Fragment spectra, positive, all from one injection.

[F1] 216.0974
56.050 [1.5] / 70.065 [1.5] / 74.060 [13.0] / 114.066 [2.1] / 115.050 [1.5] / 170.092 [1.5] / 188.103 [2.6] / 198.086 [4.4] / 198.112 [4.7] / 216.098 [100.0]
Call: Ion formula probably C8H14N3O4+. Eluted at 2.5 min.
Peak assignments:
- 56.050 C3H6N+
- 70.065 C4H8N+
- 74.060 C3H8NO+
- 114.066 C4H8N3O+
- 115.050 C4H7N2O2+
- 170.092 C7H12N3O2+
- 188.103 C7H14N3O3+
- 198.086 C8H12N3O3+
- 216.098 C8H14N3O4+ precursor

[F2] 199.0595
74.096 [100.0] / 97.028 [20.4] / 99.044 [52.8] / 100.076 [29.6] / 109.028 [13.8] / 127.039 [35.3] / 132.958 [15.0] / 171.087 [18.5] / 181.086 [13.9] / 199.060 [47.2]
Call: Ion formula C9H11O5+; adduct and structure open. Eluted at 2.5 min.

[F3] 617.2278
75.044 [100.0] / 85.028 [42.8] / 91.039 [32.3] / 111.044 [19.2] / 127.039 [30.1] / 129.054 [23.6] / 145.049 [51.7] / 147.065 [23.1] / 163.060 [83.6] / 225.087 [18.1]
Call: Tentatively difucosyllactose, CC1OC(OC2C(OC3C(CO)OC(O)C(O)C3OC3OC(C)C(O)C(O)C3O)OC(CO)C(O)C2O)C(O)C(O)C1O or a related isomer (C24H42O19, [M+H-H2O]+). Eluted at 2.6 min.
Peak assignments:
- 75.044 C3H7O2+
- 85.028 C4H5O2+
- 91.039 C3H7O3+
- 111.044 C6H7O2+
- 127.039 C6H7O3+
- 129.054 C6H9O3+
- 145.049 C6H9O4+
- 147.065 C6H11O4+
- 163.060 C6H11O5+

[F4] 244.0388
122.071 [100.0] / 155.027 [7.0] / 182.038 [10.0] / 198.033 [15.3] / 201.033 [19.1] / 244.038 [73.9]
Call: Mass differences fit HNCO to 201.033, CH2O2 to 198.033. Tentative formulas, best first: C8H10N3O4S+ 0.74. Top candidate: [M+H]+ of C8H9N3O4S. Assuming C8H10N3O4S+: assigned ions: 201.033 C7H9N2O3S+, 198.033 C7H8N3O2S+, 182.038 C7H8N3OS+, 155.027 C6H7N2OS+, 122.071 C6H8N3+. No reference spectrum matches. Eluted at 2.6 min.

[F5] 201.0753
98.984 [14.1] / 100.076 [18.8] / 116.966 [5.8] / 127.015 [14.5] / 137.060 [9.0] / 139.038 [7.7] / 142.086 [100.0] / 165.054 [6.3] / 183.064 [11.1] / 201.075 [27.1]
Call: Ion formula probably C9H13O5+. Much of the strong signal is not assigned to this ion. Eluted at 2.6 min.

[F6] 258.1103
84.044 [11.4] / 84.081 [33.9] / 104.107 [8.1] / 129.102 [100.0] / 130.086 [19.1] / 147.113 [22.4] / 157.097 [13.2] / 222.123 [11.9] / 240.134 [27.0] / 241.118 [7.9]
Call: Ion formula C8H21NO6P+; adduct and structure open. Eluted at 2.6 min.

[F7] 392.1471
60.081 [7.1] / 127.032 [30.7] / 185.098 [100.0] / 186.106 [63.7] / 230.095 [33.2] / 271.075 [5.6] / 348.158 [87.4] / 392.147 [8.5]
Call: Mass differences fit CO2 to 348.158, C6H10O5 to 230.095. By mass alone: 60.081 C3H10N+. Tentative formulas, best first: C15H26N3O7S+ 0.10. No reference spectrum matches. Eluted at 2.6 min.

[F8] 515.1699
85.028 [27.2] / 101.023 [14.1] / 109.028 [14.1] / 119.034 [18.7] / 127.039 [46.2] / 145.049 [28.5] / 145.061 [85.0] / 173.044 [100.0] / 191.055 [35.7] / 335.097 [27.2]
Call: By mass alone: 173.044 C7H9O5+, 145.061 C5H9N2O3+, 145.049 C6H9O4+, 127.039 C6H7O3+, 119.034 C4H7O4+, 109.028 C6H5O2+, 101.023 C4H5O3+, 85.028 C4H5O2+. No confident formula. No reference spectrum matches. Eluted at 2.7 min.

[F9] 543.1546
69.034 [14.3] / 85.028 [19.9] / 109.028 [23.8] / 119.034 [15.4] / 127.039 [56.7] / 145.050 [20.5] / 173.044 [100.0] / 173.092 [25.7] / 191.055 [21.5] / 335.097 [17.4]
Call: Ion formula probably C20H31O17+. Eluted at 2.7 min.
Peak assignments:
- 69.034 C4H5O+
- 85.028 C4H5O2+
- 109.028 C6H5O2+
- 119.034 C4H7O4+
- 127.039 C6H7O3+
- 145.050 C6H9O4+
- 173.044 C7H9O5+
- 191.055 C7H11O6+
- 335.097 C13H19O10+

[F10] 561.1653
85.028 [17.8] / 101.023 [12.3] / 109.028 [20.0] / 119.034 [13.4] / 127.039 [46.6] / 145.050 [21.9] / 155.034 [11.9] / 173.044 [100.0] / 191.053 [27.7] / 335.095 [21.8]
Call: Ion formula probably C20H33O18+. Eluted at 2.7 min.
Peak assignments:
- 85.028 C4H5O2+
- 101.023 C4H5O3+
- 109.028 C6H5O2+
- 119.034 C4H7O4+
- 127.039 C6H7O3+
- 145.050 C6H9O4+
- 155.034 C7H7O4+
- 173.044 C7H9O5+

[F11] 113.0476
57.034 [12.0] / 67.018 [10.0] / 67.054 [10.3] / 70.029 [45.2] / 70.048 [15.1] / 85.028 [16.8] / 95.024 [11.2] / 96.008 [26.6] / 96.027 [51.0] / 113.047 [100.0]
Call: By mass alone: 85.028 C4H5O2+, 70.029 C3H4NO+, 67.054 C5H7+, 67.018 C4H3O+, 57.034 C3H5O+. No confident formula. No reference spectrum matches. Eluted at 2.7 min.

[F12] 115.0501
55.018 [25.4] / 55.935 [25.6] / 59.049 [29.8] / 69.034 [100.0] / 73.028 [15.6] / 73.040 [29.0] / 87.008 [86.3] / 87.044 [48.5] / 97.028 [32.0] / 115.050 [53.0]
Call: C4H7N2O2+; most likely C4H6N2O2 as [M+H]+. No structure assigned. Eluted at 2.7 min.

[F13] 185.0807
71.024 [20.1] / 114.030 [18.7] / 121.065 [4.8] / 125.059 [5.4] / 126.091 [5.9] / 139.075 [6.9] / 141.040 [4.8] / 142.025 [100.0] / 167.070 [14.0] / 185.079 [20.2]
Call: C9H13O4+; most likely C9H12O4 as [M+H]+. No structure assigned. Eluted at 2.7 min.

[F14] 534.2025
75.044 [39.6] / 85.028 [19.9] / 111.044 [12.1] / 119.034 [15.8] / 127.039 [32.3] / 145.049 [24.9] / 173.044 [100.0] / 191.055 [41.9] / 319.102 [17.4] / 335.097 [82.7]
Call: C19H36NO16+; most likely C19H32O16 as [M+NH4]+. No structure assigned. Eluted at 2.8 min.
Possible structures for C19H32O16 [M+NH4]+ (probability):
- COC(=O)C1OC(OC2C(C)OC(O)C(O)C2OC2OC(CO)C(O)C(O)C2O)C(O)C(O)C1O (14%)
- COC(=O)C1OC(O)C(O)C(O)C1OC1OC(CO)C(OC2OC(C)C(O)C(O)C2O)C(O)C1O (8%)
- COC(=O)C1OC(O)C(OC2OC(CO)C(O)C(O)C2OC2OC(C)C(O)C(O)C2O)C(O)C1O (in silico) (3%)
- something else (75%)
Peak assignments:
- 75.044 C3H7O2+
- 85.028 C4H5O2+
- 111.044 C6H7O2+
- 119.034 C4H7O4+
- 127.039 C6H7O3+
- 145.049 C6H9O4+
- 173.044 C7H9O5+
- 191.055 C7H11O6+

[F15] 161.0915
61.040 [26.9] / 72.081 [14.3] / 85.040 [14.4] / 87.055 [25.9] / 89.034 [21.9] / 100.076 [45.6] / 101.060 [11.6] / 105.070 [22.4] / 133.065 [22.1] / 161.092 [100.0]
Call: C6H13N2O3+; most likely C6H12N2O3 as [M+H]+. No structure assigned. Eluted at 2.9 min.
Peak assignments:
- 72.081 C4H10N+
- 85.040 C3H5N2O+
- 87.055 C3H7N2O+
- 89.034 C2H5N2O2+
- 100.076 C5H10NO+
- 101.060 C5H9O2+
- 161.092 C6H13N2O3+ precursor

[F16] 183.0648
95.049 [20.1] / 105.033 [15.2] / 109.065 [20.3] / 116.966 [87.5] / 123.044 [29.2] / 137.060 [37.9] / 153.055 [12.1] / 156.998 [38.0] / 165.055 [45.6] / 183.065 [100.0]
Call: C9H11O4+; most likely C9H10O4 as [M+H]+. No structure assigned. Eluted at 2.9 min.
Possible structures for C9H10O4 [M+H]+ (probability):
- 8-hydroxy-2,10-dioxatricyclo[5.3.1.04,11]undec-4-en-6-one, O=C1C=C2COC3OCC(O)C1C23 (14%)
- 4-hydroxy-6-methoxy-5,6-dihydro-4H-1-benzofuran-2-one, COC1C=C2OC(=O)C=C2C(O)C1 (6%)
- something else (80%)
Peak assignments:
- 95.049 C6H7O+
- 105.033 C7H5O+
- 109.065 C7H9O+
- 123.044 C7H7O2+
- 137.060 C8H9O2+
- 153.055 C8H9O3+
- 165.055 C9H9O3+
- 183.065 C9H11O4+ precursor

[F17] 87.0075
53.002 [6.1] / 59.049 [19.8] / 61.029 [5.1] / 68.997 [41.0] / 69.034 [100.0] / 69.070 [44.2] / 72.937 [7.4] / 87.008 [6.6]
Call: Ion formula C3H3O3+; adduct and structure open. May be an in-source fragment. Eluted at 3.0 min.

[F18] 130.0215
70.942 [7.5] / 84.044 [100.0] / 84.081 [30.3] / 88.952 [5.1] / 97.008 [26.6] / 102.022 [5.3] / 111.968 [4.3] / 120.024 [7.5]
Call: By mass alone: 84.044 C4H6NO+. Possible markers: 84.044 (glutamate or glutamine fragment). No confident formula. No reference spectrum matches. Eluted at 3.0 min.

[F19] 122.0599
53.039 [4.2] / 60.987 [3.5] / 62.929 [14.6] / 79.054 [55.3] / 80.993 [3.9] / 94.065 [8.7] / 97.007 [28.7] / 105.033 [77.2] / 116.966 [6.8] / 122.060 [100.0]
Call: Tentatively Benzamide, NC(=O)c1ccccc1 or a related isomer (C7H7NO, [M+H]+). Eluted at 3.0 min.
Possible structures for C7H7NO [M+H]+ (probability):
- Benzamide, NC(=O)c1ccccc1 (34%)
- 4-azatricyclo[3.3.0.02,8]oct-6-en-3-one, O=C1NC2C=CC3C1C23 (17%)
- 2-azabicyclo[2.2.2]octa-5,7-dien-3-one, O=C1NC2C=CC1C=C2 (7%)
- 5-isocyanatocyclohexa-1,3-diene, O=C=NC1C=CC=CC1 (3%)
- something else (39%)
Peak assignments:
- 53.039 C4H5+
- 79.054 C6H7+
- 94.065 C6H8N+
- 105.033 C7H5O+
- 122.060 C7H8NO+ precursor

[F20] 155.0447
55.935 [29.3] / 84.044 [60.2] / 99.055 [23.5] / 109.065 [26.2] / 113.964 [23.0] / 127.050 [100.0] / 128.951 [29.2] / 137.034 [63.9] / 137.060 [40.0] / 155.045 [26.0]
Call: Ion formula C6H7N2O3+; adduct and structure open. Eluted at 3.1 min.

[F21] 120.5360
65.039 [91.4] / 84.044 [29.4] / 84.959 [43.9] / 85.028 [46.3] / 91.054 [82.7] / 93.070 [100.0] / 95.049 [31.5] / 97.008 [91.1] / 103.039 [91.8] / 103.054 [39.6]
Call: No confident formula. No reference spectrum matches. Eluted at 3.3 min.

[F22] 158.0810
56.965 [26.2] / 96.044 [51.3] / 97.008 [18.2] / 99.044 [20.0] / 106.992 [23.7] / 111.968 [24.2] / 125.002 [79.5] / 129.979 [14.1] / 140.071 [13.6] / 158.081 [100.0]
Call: C7H12NO3+; most likely C7H11NO3 as [M+H]+. No structure assigned. Eluted at 3.3 min.

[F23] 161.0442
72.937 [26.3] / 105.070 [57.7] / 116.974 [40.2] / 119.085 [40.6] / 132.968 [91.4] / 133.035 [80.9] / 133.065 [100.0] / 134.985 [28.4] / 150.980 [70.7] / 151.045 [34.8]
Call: Ion formula probably C6H9O5+. Much of the strong signal is not assigned to this ion. Eluted at 3.4 min.

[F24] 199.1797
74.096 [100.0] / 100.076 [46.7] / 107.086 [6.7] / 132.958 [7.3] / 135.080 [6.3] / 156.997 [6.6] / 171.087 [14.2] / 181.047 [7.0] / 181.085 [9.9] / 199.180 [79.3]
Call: C11H23N2O+; most likely C11H22N2O as [M+H]+. No structure assigned. A better scan would help confirm this. Eluted at 3.4 min.
Possible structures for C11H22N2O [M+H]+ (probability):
- 3-cyclohexyl-1,1-diethylurea, CCN(CC)C(=O)NC1CCCCC1 (38%)
- 3-(cyclopentylmethyl)-1,1-diethylurea, CCN(CC)C(=O)NCC1CCCC1 (6%)
- something else (56%)
Peak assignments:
- 74.096 C4H12N+
- 100.076 C5H10NO+
- 107.086 C8H11+
- 199.180 C11H23N2O+ precursor

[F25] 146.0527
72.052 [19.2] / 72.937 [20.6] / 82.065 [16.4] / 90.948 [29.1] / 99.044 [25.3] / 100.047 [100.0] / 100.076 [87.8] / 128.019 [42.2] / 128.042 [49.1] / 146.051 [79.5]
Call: Ion formula C6H9O4+; adduct and structure open. The selected precursor is its M+1 isotope peak. Eluted at 3.6 min.

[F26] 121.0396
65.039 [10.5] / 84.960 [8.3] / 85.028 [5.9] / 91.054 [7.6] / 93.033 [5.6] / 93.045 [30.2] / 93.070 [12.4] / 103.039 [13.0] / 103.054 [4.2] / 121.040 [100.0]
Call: Ion formula C6H5N2O+; adduct and structure open. Eluted at 3.6 min.

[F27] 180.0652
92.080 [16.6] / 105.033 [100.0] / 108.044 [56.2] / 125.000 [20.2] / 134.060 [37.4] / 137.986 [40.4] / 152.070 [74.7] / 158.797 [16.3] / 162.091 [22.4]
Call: C9H10NO3+; most likely C9H9NO3 as [M+H]+. No structure assigned. Eluted at 3.6 min.
Possible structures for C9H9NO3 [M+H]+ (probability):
- 6-hydroxy-3-methyl-3,4-dihydro-1,4-benzoxazin-2-one, CC1Nc2cc(O)ccc2OC1=O (27%)
- Hippuric acid, O=C(O)CNC(=O)c1ccccc1 (10%)
- CC1C(=O)OCc2ccc(C=O)n21 (7%)
- something else (56%)
Peak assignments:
- 105.033 C7H5O+
- 108.044 C6H6NO+
- 134.060 C8H8NO+
- 152.070 C8H10NO2+

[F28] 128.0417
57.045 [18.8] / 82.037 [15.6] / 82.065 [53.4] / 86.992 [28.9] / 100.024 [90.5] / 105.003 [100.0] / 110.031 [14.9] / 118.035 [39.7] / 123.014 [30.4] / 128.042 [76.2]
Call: Mass differences fit H2O to 110.031, CH2O2 to 82.037. By mass alone: 82.065 C5H8N+, 57.045 C2H5N2+. No confident formula. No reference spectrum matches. Eluted at 3.7 min.

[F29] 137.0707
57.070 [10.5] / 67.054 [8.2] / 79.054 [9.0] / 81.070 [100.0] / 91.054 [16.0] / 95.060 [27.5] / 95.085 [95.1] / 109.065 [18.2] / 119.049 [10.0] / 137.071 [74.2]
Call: Ion formula C7H9N2O+; adduct and structure open. Eluted at 3.7 min.

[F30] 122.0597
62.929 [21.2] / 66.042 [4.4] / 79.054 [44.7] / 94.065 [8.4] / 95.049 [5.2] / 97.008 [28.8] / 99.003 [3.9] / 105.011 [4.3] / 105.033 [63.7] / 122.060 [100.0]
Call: Tentatively Benzamide, NC(=O)c1ccccc1 or a related isomer (C7H7NO, [M+H]+). Eluted at 3.8 min.
Possible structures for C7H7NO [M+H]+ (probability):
- Benzamide, NC(=O)c1ccccc1 (34%)
- 4-azatricyclo[3.3.0.02,8]oct-6-en-3-one, O=C1NC2C=CC3C1C23 (17%)
- 2-azabicyclo[2.2.2]octa-5,7-dien-3-one, O=C1NC2C=CC1C=C2 (7%)
- 5-isocyanatocyclohexa-1,3-diene, O=C=NC1C=CC=CC1 (3%)
- something else (39%)
Peak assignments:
- 79.054 C6H7+
- 94.065 C6H8N+
- 95.049 C6H7O+
- 105.033 C7H5O+
- 122.060 C7H8NO+ precursor

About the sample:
Organism or sample type: Homo sapiens
Material: breast milk
Method: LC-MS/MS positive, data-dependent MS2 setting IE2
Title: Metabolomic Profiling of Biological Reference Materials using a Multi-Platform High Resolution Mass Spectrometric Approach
